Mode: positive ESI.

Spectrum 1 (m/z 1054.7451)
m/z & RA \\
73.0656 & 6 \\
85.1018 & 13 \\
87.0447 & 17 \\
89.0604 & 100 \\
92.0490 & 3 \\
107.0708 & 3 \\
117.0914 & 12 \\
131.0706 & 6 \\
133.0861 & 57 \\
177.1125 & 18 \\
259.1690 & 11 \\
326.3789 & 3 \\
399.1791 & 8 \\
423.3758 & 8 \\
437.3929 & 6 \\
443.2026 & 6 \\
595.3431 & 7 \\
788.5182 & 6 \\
Small ions: 133.0861 C6H13O3+, 131.0706 C6H11O3+, 117.0914 C6H13O2+, 89.0604 C4H9O2+, 87.0447 C4H7O2+, 85.1018 C6H13+, 73.0656 C4H9O+. tR 1247 s.

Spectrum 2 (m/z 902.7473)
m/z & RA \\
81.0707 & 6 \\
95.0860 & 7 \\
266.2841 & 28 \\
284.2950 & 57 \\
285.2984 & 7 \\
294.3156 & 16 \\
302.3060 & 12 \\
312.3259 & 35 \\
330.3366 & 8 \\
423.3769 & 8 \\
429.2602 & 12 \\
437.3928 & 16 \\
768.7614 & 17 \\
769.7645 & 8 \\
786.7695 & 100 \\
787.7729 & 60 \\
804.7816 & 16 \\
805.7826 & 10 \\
Small ions: 95.0860 C7H11+, 81.0707 C6H9+. tR 1248 s.

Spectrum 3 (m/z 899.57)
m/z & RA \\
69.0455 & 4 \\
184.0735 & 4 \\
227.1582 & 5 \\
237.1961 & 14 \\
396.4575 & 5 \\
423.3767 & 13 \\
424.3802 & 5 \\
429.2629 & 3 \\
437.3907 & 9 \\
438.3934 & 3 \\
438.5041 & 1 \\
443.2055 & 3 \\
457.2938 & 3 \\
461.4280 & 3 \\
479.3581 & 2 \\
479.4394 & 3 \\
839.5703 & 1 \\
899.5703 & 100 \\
Small ions: 69.0455 C3H5N2+. tR 1249 s.

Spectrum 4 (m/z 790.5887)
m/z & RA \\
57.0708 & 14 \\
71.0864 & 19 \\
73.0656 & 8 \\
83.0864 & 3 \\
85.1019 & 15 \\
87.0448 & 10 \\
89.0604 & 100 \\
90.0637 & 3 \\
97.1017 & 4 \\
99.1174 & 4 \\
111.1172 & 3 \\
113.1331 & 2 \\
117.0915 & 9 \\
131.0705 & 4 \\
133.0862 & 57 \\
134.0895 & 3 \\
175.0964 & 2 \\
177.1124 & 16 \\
Small ions: 133.0862 C6H13O3+, 117.0915 C6H13O2+, 89.0604 C4H9O2+, 87.0448 C4H7O2+, 85.1019 C6H13+, 73.0656 C4H9O+, 71.0864 C5H11+, 57.0708 C4H9+. tR 1250 s.

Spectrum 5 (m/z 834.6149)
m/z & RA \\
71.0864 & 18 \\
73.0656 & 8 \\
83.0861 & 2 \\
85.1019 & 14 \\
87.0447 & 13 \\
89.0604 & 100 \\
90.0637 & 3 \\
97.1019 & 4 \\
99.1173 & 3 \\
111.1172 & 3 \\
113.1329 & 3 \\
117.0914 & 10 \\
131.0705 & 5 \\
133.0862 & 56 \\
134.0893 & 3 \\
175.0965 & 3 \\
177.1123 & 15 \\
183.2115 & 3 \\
Small ions: 133.0862 C6H13O3+, 131.0705 C6H11O3+, 117.0914 C6H13O2+, 89.0604 C4H9O2+, 87.0447 C4H7O2+, 85.1019 C6H13+, 73.0656 C4H9O+, 71.0864 C5H11+. tR 1250 s.

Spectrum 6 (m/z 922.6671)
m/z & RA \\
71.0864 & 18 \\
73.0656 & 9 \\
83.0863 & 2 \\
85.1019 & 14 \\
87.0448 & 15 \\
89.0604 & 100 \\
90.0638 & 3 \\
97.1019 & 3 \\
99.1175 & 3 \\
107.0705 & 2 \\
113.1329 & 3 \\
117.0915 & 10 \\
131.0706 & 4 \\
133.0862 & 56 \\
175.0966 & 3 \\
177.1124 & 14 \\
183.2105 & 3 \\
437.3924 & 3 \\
Small ions: 133.0862 C6H13O3+, 117.0915 C6H13O2+, 89.0604 C4H9O2+, 87.0448 C4H7O2+, 85.1019 C6H13+, 73.0656 C4H9O+, 71.0864 C5H11+. tR 1250 s.

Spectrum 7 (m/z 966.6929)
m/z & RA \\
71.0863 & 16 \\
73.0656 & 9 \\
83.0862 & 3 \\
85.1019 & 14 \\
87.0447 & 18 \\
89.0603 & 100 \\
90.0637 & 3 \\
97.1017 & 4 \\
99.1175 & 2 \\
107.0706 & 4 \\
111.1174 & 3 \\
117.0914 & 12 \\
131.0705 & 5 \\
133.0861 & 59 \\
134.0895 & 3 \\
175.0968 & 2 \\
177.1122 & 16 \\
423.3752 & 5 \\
Small ions: 133.0861 C6H13O3+, 131.0705 C6H11O3+, 117.0914 C6H13O2+, 89.0603 C4H9O2+, 87.0447 C4H7O2+, 85.1019 C6H13+, 73.0656 C4H9O+, 71.0863 C5H11+. tR 1250 s.

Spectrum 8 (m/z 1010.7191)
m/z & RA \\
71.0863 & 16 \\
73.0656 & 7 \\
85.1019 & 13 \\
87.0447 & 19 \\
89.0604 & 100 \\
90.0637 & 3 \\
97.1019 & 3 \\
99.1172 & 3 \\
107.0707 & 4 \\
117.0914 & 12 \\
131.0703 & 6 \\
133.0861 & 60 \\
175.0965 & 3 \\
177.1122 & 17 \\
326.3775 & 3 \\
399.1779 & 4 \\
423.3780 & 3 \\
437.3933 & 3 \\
Small ions: 133.0861 C6H13O3+, 117.0914 C6H13O2+, 89.0604 C4H9O2+, 87.0447 C4H7O2+, 85.1019 C6H13+, 73.0656 C4H9O+, 71.0863 C5H11+. tR 1250 s.

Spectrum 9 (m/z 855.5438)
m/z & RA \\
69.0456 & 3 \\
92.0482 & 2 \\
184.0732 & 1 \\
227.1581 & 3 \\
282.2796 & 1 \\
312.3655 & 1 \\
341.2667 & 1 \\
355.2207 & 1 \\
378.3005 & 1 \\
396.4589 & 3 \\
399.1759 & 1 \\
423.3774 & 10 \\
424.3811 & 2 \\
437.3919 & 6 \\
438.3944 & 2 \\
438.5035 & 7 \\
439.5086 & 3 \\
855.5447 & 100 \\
Small ions: 69.0456 C3H5N2+. tR 1251 s.

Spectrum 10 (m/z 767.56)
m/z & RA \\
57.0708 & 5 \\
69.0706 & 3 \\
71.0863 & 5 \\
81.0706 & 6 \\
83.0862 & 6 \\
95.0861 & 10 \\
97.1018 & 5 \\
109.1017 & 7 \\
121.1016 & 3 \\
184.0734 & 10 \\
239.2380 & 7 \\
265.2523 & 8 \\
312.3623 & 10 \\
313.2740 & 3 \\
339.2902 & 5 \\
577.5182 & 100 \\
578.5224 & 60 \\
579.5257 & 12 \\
Small ions: 109.1017 C8H13+, 97.1018 C7H13+, 95.0861 C7H11+, 83.0862 C6H11+, 81.0706 C6H9+, 57.0708 C4H9+. tR 1251 s.

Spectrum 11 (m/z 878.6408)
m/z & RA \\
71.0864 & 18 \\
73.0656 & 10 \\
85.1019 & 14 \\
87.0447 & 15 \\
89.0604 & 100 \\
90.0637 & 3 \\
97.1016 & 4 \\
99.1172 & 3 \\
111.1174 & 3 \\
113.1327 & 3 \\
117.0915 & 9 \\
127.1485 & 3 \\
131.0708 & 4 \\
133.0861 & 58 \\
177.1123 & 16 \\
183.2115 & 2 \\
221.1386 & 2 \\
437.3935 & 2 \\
Small ions: 133.0861 C6H13O3+, 117.0915 C6H13O2+, 89.0604 C4H9O2+, 87.0447 C4H7O2+, 85.1019 C6H13+, 73.0656 C4H9O+, 71.0864 C5H11+. tR 1252 s.

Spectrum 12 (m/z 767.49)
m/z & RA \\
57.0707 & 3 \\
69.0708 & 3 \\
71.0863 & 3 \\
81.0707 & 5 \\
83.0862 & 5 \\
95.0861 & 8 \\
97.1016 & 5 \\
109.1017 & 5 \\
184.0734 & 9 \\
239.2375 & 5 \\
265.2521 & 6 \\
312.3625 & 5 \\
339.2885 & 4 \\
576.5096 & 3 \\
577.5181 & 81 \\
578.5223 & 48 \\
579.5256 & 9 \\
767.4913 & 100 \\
Small ions: 109.1017 C8H13+, 97.1016 C7H13+, 95.0861 C7H11+, 83.0862 C6H11+, 81.0707 C6H9+. tR 1252 s.

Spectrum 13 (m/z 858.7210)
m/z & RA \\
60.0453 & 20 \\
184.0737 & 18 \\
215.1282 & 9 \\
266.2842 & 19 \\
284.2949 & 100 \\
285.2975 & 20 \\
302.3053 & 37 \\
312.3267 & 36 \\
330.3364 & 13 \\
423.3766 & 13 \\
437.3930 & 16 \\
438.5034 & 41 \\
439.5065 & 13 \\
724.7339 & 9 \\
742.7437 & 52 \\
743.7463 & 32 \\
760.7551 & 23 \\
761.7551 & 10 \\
Small ions: 60.0453 C2H6NO+. tR 1253 s.

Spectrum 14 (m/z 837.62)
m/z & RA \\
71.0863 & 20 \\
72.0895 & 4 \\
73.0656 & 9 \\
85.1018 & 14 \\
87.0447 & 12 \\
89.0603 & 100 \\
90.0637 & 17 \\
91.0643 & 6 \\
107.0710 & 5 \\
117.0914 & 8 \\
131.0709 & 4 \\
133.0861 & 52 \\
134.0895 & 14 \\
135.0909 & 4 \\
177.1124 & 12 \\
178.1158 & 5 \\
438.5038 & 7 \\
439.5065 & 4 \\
Small ions: 133.0861 C6H13O3+, 117.0914 C6H13O2+, 89.0603 C4H9O2+, 87.0447 C4H7O2+, 85.1018 C6H13+, 73.0656 C4H9O+, 71.0863 C5H11+. tR 1253 s.

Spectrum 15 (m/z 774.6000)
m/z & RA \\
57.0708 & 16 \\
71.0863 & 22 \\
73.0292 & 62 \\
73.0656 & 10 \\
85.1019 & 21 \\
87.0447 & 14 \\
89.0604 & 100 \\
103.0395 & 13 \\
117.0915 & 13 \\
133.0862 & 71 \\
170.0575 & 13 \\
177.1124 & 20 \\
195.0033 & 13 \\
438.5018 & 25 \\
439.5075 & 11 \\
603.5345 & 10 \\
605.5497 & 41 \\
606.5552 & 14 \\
Small ions: 133.0862 C6H13O3+, 117.0915 C6H13O2+, 103.0395 C4H7O3+, 89.0604 C4H9O2+, 87.0447 C4H7O2+, 85.1019 C6H13+, 73.0656 C4H9O+, 73.0292 C3H5O2+, 71.0863 C5H11+. tR 1253 s.

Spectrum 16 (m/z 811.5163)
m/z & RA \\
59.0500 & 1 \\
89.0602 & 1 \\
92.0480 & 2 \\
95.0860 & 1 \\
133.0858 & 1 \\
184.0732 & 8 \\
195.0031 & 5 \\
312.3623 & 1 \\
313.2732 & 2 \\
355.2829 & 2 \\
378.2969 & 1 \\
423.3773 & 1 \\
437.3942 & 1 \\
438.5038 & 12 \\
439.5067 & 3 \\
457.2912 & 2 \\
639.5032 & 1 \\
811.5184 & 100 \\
Small ions: 95.0860 C7H11+, 89.0602 C4H9O2+, 59.0500 C3H7O+. tR 1255 s.

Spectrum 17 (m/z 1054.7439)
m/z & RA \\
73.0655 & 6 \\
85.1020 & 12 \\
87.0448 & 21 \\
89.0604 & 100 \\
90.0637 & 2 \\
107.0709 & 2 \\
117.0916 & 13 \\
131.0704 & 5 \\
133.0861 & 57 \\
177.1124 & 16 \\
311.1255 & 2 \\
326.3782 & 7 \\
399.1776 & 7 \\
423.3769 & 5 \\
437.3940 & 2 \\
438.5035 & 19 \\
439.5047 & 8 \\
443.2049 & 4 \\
Small ions: 133.0861 C6H13O3+, 131.0704 C6H11O3+, 117.0916 C6H13O2+, 89.0604 C4H9O2+, 87.0448 C4H7O2+, 85.1020 C6H13+, 73.0655 C4H9O+. tR 1256 s.

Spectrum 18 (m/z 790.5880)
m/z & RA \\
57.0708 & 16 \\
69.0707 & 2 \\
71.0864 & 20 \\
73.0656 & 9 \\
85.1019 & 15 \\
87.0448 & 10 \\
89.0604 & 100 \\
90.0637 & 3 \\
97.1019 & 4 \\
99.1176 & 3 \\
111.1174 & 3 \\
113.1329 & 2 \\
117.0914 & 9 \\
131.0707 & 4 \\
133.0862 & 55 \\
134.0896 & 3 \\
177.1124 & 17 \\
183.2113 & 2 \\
Small ions: 133.0862 C6H13O3+, 117.0914 C6H13O2+, 89.0604 C4H9O2+, 87.0448 C4H7O2+, 85.1019 C6H13+, 73.0656 C4H9O+, 71.0864 C5H11+. tR 1256 s.

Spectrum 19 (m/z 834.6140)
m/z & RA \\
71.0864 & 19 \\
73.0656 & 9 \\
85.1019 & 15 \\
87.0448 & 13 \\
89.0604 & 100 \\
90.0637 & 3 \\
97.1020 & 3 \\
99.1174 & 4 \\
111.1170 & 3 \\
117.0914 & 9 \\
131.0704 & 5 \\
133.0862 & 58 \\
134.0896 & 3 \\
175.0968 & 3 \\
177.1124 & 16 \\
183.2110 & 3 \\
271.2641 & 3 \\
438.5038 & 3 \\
Small ions: 133.0862 C6H13O3+, 117.0914 C6H13O2+, 89.0604 C4H9O2+, 87.0448 C4H7O2+, 85.1019 C6H13+, 73.0656 C4H9O+, 71.0864 C5H11+. tR 1256 s.

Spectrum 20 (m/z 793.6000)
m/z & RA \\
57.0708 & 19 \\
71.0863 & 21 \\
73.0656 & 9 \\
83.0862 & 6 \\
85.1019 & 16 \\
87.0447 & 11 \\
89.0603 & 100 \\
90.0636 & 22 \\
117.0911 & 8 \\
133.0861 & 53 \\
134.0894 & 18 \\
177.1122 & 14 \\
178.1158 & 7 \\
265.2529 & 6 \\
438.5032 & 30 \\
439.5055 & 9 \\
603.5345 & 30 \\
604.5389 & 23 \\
Small ions: 133.0861 C6H13O3+, 89.0603 C4H9O2+, 87.0447 C4H7O2+, 85.1019 C6H13+, 83.0862 C6H11+, 73.0656 C4H9O+, 71.0863 C5H11+, 57.0708 C4H9+. tR 1258 s.

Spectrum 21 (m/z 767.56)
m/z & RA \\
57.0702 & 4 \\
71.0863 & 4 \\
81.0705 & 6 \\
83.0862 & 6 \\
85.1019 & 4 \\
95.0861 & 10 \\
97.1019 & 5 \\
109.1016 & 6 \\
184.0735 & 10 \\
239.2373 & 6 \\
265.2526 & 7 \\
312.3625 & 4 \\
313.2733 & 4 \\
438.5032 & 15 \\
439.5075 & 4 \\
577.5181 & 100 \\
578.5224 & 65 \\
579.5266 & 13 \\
Small ions: 109.1016 C8H13+, 95.0861 C7H11+, 83.0862 C6H11+, 81.0705 C6H9+. tR 1260 s.

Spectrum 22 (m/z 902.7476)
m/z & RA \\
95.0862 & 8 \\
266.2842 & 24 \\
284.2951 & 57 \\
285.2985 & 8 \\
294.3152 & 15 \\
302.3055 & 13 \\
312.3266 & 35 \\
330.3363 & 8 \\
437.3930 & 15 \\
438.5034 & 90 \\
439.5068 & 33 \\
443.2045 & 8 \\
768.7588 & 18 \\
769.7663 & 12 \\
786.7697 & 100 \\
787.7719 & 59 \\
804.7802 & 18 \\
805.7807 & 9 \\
Small ions: 95.0862 C7H11+. tR 1262 s.

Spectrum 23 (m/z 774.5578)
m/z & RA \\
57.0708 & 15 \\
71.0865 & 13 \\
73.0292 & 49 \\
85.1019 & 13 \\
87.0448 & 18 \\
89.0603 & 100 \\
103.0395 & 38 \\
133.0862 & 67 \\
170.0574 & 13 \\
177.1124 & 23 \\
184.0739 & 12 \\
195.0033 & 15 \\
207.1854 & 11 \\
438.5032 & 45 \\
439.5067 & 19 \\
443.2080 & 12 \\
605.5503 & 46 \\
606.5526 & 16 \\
Small ions: 133.0862 C6H13O3+, 103.0395 C4H7O3+, 89.0603 C4H9O2+, 87.0448 C4H7O2+, 85.1019 C6H13+, 73.0292 C3H5O2+, 71.0865 C5H11+. tR 1262 s.

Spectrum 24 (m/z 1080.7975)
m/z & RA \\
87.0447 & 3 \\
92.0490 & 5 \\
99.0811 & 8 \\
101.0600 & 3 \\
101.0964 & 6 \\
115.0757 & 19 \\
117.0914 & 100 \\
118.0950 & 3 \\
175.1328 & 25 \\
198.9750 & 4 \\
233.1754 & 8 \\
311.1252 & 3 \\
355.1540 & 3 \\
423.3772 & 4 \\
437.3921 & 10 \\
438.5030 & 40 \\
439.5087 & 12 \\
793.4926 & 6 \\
Small ions: 117.0914 C6H13O2+, 115.0757 C6H11O2+, 101.0964 C6H13O+, 99.0811 C6H11O+. tR 1262 s.

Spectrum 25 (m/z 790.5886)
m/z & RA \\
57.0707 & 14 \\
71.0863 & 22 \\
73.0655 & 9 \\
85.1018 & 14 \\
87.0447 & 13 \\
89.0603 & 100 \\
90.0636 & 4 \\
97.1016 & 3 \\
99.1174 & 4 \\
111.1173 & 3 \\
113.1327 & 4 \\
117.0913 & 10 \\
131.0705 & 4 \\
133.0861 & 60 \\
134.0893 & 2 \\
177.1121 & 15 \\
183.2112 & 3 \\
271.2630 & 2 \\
Small ions: 117.0913 C6H13O2+, 89.0603 C4H9O2+, 87.0447 C4H7O2+, 85.1018 C6H13+, 73.0655 C4H9O+, 71.0863 C5H11+, 57.0707 C4H9+. tR 1263 s.

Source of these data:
Species: Nostoc punctiforme
Acquired on: Q Exactive
Preparation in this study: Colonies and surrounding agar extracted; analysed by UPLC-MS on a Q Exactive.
Genotype: pks2 knockout
Strain: ATCC 29133 (PCC 73102)
Title: Nostoc punctiforme ATCC 29133
